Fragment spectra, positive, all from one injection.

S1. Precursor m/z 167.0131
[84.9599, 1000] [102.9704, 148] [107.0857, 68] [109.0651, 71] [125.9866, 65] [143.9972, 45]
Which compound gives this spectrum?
Likely calcium adduct ion: CaC5H7N2O2+. RT 2.6 min.

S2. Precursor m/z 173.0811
[67.0546, 69][C5H7+] [69.0703, 80][C5H9+] [71.0494, 81][C4H7O+] [81.0701, 407][C6H9+] [83.0493, 68][C5H7O+] [85.0285, 71][C4H5O2+] [85.0649, 182][C5H9O+] [93.0700, 129][C7H9+] [95.0492, 117][C6H7O+] [95.0856, 294][C7H11+] [97.0649, 587][C6H9O+] [99.0442, 310][C5H7O2+] [100.0757, 146] [109.0650, 719][C7H9O+] [109.1014, 162] [111.0442, 266][C6H7O2+] [111.0805, 73][C7H11O+] [113.0235, 64][C5H5O3+] [114.0917, 70] [127.0756, 349][C7H11O2+] [128.1074, 81] [131.9301, 127] [137.0601, 1000][C8H9O2+] [137.0964, 118] [138.0634, 106] [139.0757, 138] [148.9772, 85] [149.9405, 184] [149.9615, 88] [150.9753, 92] [155.0705, 248][C8H11O3+] [155.1068, 654] [156.1021, 161] [156.1385, 71] [157.0860, 87] [173.0818, 70][precursor]
What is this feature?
Ion C8H13O4+, likely [M+H]+ of C8H12O4; structure open. RT 1.6 min.

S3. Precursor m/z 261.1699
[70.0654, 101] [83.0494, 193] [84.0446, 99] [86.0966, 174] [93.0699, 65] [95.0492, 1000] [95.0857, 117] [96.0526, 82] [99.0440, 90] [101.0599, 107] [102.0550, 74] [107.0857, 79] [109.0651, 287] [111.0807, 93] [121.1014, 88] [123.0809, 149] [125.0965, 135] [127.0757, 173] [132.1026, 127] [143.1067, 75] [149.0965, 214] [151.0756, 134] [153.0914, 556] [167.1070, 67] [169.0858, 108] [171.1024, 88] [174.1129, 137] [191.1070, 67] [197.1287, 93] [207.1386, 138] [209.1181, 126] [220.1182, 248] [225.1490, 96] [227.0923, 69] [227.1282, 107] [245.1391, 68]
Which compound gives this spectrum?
Neutral losses: 3 H2O to 207.1386. By mass alone: 171.1024 C9H15O3+, 143.1067 C8H15O2+, 127.0757 C7H11O2+, 125.0965 C8H13O+, 111.0807 C7H11O+, 101.0599 C5H9O2+, 95.0857 C7H11+, 86.0966 C5H12N+, 84.0446 C4H6NO+, 83.0494 C5H7O+, 70.0654 C4H8N+. Possible markers: 86.0966 (leucine or isoleucine immonium). No formula scored well. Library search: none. RT 1.5 min.

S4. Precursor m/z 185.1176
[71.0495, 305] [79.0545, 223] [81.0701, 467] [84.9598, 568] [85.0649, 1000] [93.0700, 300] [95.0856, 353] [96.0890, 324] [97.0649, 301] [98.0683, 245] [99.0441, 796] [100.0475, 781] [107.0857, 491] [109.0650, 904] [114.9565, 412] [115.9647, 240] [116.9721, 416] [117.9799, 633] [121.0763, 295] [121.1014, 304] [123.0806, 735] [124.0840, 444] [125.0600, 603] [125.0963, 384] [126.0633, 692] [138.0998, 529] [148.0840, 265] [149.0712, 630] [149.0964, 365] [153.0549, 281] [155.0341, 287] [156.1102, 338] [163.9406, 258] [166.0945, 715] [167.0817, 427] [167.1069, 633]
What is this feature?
Ion C10H17O3+, likely [M+H]+ of C10H16O3; structure open. Some main peaks are unassigned, so the spectrum may be mixed. RT 1.7 min.

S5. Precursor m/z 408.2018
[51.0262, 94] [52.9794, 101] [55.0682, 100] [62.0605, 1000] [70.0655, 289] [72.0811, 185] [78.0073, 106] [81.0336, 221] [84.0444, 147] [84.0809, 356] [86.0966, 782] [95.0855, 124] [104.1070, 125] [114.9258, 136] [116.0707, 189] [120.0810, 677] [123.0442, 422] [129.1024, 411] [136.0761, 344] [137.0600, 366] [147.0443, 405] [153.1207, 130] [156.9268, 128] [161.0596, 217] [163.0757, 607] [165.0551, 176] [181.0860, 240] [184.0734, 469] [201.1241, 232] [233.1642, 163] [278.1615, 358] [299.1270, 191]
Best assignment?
Candidate ion formulas, none certain: C21H30NO7+ (score 0.81, explains 91%). If C21H30NO7+: assigned ions: 299.1270 C18H19O4+, 278.1615 C12H24NO6+, 181.0860 C10H13O3+, 165.0551 C9H9O3+, 163.0757 C10H11O2+, 161.0596 C10H9O2+, 147.0443 C9H7O2+, 137.0600 C8H9O2+, 123.0442 C7H7O2+, 95.0855 C7H11+, 81.0336 C5H5O+. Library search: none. RT 2.3 min.

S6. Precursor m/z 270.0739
[69.0702, 83][C5H9+] [71.0495, 80][C4H7O+] [84.9599, 170] [93.0702, 73][C7H9+] [95.0492, 69][C6H7O+] [95.0855, 115][C7H11+] [97.0649, 94][C6H9O+] [99.0441, 170][C5H7O2+] [103.0389, 69][C4H7O3+] [107.0856, 73][C8H11+] [109.0650, 106][C7H9O+] [109.1011, 78] [113.0600, 110][C6H9O2+] [123.0807, 129][C8H11O+] [125.0598, 125][C7H9O2+] [127.0757, 76][C7H11O2+] [128.1439, 142] [133.1013, 103][C10H13+] [137.0602, 91][C8H9O2+] [140.1075, 70] [149.0965, 128][C10H13O+] [151.0756, 88][C9H11O2+] [160.0759, 162][C10H10NO+] [174.9006, 131] [175.1121, 107] [191.1070, 68] [192.9116, 155] [195.1026, 72] [230.0425, 1000][C10H9NNaO4+] [231.0457, 72] [235.1340, 76] [248.9007, 102] [253.1068, 203] [253.1549, 79] [266.9108, 70] [270.0739, 521][precursor]
Identity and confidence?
Best ion formula, uncertain: C13H13NNaO4+. Another ion of the same compound would help confirm this. RT 2.1 min.

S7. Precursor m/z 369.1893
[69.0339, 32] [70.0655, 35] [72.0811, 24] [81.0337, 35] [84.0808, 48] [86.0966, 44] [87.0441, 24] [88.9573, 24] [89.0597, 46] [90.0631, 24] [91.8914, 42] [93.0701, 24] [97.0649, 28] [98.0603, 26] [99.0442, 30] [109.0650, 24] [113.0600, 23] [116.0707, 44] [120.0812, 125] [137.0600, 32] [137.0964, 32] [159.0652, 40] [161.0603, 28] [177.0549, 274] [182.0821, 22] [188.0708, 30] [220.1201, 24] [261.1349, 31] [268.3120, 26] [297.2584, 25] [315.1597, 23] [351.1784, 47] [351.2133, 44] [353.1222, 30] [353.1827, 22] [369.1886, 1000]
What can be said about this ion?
Neutral losses: H2O to 351.1784. By mass alone: 137.0964 C9H13O+, 120.0812 C8H10N+, 116.0707 C5H10NO2+, 113.0600 C6H9O2+, 109.0650 C7H9O+, 99.0442 C5H7O2+, 98.0603 C5H8NO+, 97.0649 C6H9O+, 93.0701 C7H9+, 89.0597 C4H9O2+, 87.0441 C4H7O2+, 86.0966 C5H12N+, 84.0808 C5H10N+, 81.0337 C5H5O+, 72.0811 C4H10N+, 70.0655 C4H8N+, 69.0339 C4H5O+. Possible markers: 120.0812 (phenylalanine immonium), 89.0597 (polyethylene glycol unit), 86.0966 (leucine or isoleucine immonium). No formula scored well. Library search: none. RT 2.6 min.

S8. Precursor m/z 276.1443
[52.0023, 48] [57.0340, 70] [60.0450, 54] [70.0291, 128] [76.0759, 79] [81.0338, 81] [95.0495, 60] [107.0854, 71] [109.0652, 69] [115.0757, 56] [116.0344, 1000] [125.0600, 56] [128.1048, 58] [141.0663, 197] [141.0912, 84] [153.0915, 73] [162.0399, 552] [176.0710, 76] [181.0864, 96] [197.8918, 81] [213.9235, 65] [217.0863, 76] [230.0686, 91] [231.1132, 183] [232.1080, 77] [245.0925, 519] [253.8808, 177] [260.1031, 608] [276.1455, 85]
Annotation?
Best ion formula, uncertain: C12H22NO6+. A better scan would help confirm this. RT 1.9 min.

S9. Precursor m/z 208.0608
[84.9598, 70] [149.0964, 56] [162.0551, 1000][C9H8NO2+] [163.0583, 107] [190.0502, 59][C10H8NO3+]
What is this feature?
Ion C10H10NO4+, likely [M+H]+ of C10H9NO4; structure open. RT 2.2 min.

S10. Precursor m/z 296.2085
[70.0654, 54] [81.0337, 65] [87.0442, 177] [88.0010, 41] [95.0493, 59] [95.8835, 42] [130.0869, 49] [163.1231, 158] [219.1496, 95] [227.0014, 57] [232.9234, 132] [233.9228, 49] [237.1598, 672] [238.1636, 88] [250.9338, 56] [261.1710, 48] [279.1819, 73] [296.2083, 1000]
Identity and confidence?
Neutral losses: NH3 to 279.1819. Candidate ion formulas, none certain: C14H26N5O2+ (score 0.74, explains 66%). The first would be C14H25N5O2 as [M+H]+. If C14H26N5O2+: fragment formulas: 279.1819 C14H23N4O2+, 261.1710 C14H21N4O+, 237.1598 C13H21N2O2+, 219.1496 C13H19N2O+, 163.1231 C10H15N2+, 130.0869 C6H12NO2+, 95.0493 C6H7O+, 87.0442 C4H7O2+, 81.0337 C5H5O+, 70.0654 C4H8N+. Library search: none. RT 1.4 min.

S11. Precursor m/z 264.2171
[55.0548, 74][C4H7+] [70.0655, 51][C4H8N+] [71.0495, 51][C4H7O+] [72.0811, 1000][C4H10N+] [86.0601, 45][C4H8NO+] [86.0965, 67][C5H12N+] [100.0759, 67][C5H10NO+] [116.0709, 100][C5H10NO2+] [120.0811, 160][C8H10N+] [121.0844, 64] [122.0716, 61] [135.0920, 64] [141.0915, 52][C8H13O2+] [160.0758, 187] [166.0865, 164] [177.0552, 45] [183.1383, 73][C11H19O2+] [219.1132, 102] [219.1491, 53] [221.0564, 138] [246.1128, 43] [247.0715, 235] [248.1282, 67]
Annotation?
Best ion formula, uncertain: C13H30NO4+. RT 2.1 min.

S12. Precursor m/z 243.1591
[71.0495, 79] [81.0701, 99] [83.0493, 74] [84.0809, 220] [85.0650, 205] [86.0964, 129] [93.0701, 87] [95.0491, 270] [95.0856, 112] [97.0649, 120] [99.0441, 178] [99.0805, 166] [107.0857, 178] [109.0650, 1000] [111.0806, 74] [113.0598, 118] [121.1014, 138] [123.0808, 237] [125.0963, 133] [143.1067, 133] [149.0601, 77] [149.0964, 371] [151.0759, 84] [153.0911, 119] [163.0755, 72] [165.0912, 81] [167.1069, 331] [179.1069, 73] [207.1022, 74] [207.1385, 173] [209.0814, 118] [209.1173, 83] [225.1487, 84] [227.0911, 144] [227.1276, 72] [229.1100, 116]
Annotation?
Neutral losses: 2 H2O to 207.1385. By mass alone: 143.1067 C8H15O2+, 125.0963 C8H13O+, 123.0808 C8H11O+, 121.1014 C9H13+, 113.0598 C6H9O2+, 111.0806 C7H11O+, 109.0650 C7H9O+, 107.0857 C8H11+, 99.0805 C6H11O+, 99.0441 C5H7O2+, 97.0649 C6H9O+, 95.0856 C7H11+, 95.0491 C6H7O+, 93.0701 C7H9+, 86.0964 C5H12N+, 85.0650 C5H9O+, 84.0809 C5H10N+, 83.0493 C5H7O+, 81.0701 C6H9+, 71.0495 C4H7O+. Possible markers: 84.0809 (lysine or pipecolate immonium). No formula scored well. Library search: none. RT 2.0 min.

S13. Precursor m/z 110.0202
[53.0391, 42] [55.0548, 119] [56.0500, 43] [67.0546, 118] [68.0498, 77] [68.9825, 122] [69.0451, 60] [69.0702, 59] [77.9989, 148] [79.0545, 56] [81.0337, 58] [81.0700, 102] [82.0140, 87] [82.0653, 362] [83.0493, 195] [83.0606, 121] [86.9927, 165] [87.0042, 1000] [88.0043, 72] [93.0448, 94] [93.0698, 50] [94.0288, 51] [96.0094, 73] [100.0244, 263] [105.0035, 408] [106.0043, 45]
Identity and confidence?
Likely magnesium adduct ion: MgC2H4N3O+. RT 1.9 min.

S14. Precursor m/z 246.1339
[71.0496, 65][C4H7O+] [83.0857, 164][C6H11+] [86.0966, 103] [93.0700, 95][C7H9+] [95.0855, 90][C7H11+] [97.0651, 64][C6H9O+] [99.0442, 276][C5H7O2+] [107.0857, 153][C8H11+] [109.0650, 277][C7H9O+] [119.0858, 112][C9H11+] [121.1017, 73][C9H13+] [123.0806, 181][C8H11O+] [124.0874, 67] [125.0963, 151][C8H13O+] [133.1015, 410][C10H13+] [135.0808, 120][C9H11O+] [137.0967, 76][C9H13O+] [141.0913, 138][C8H13O2+] [147.1171, 482] [148.1207, 68] [151.1120, 149][C10H15O+] [153.0912, 571][C9H13O2+] [154.0948, 70] [165.0913, 242][C10H13O2+] [165.1276, 104] [167.1070, 107][C10H15O2+] [169.0862, 356][C9H13O3+] [175.1120, 188] [183.1020, 347][C10H15O3+] [193.1228, 1000] [194.1261, 121] [211.0967, 151][C11H15O4+] [211.1333, 655] [212.1363, 127] [224.9283, 76] [229.1071, 203][C11H17O5+]
Identity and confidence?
Ion C11H20NO5+, likely [M+NH4]+ of C11H16O5; structure open. RT 2.6 min.

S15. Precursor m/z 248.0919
[100.0758, 36][C5H10NO+] [111.0805, 29][C7H11O+] [145.0650, 15][C10H9O+] [146.0604, 16][C9H8NO+] [153.0912, 152] [154.0946, 16] [158.0602, 31][C10H8NO+] [172.0758, 64][C11H10NO+] [184.0761, 36][C12H10NO+] [186.0553, 32][C11H8NO2+] [195.1021, 47] [197.1176, 19] [200.0710, 61][C12H10NO2+] [202.0867, 49][C12H12NO2+] [213.1125, 136] [214.1159, 21] [215.1278, 15] [220.0970, 368][C12H14NO3+] [221.1006, 49] [224.9274, 29] [230.0813, 36][C13H12NO3+] [248.0919, 1000][precursor]
Best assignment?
Ion C13H14NO4+, likely [M+H]+ of C13H13NO4; structure open. RT 2.0 min.

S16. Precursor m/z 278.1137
[64.0420, 61] [69.0942, 60] [80.9480, 83] [81.0702, 68][C6H9+] [84.0809, 125][C5H10N+] [85.0284, 73][C4H5O2+] [95.0490, 65][C6H7O+] [96.0564, 57][C4H6N3+] [99.0441, 159][C5H7O2+] [101.0601, 68][C5H9O2+] [107.9990, 72] [118.1407, 61] [121.1015, 94][C9H13+] [123.0808, 100][C8H11O+] [125.0966, 68][C8H13O+] [132.0810, 69][C9H10N+] [141.0662, 245][C6H9N2O2+] [149.0236, 293][C8H5O3+] [149.0965, 89][C10H13O+] [151.0757, 76][C9H11O2+] [155.0707, 81][C8H11O3+] [165.0916, 134][C10H13O2+] [166.0866, 89][C9H12NO2+] [179.1067, 121][C11H15O2+] [195.1022, 160][C11H15O3+] [207.1021, 140][C12H15O3+] [212.0686, 77] [215.0713, 72] [225.1127, 148] [225.1487, 72] [232.1082, 88][C12H14N3O2+] [233.1645, 109] [243.1228, 496] [260.1031, 442][C13H14N3O3+] [260.1278, 68] [278.1138, 1000][precursor]
Which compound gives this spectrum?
Composition C13H16N3O4+; not identified further. A better scan would help confirm this. RT 1.9 min.

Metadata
Species: Homo sapiens
Acquired on: Q Exactive
Study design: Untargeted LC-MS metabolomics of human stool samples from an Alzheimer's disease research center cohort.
Material: stool
Data set: U19 Stanford ADRC Samples
MassIVE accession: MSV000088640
